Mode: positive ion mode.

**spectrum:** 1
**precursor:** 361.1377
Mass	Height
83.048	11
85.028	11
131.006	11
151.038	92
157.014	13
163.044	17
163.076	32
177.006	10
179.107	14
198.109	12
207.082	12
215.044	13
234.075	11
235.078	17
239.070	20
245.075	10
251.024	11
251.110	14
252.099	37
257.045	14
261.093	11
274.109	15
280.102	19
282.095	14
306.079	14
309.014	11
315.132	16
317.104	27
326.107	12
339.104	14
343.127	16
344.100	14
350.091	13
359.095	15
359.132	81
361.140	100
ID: Neutral losses: H2O to 343.127, CH2O2 to 315.132. Small ions: 85.028 C4H5O2+. Retention time: 1.2 min.

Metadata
Sample origin: Citrus sinensis
Mass spectrometer: maXis 4G
Preparation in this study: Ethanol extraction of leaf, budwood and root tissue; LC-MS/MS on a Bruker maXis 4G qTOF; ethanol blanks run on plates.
Sample metadata: disease rating: 3; setting: orchard grove; strain: Temple scion; material: Leaf; genotype: rootstock Cleopatra Mandarin; extract: ethanol
Title: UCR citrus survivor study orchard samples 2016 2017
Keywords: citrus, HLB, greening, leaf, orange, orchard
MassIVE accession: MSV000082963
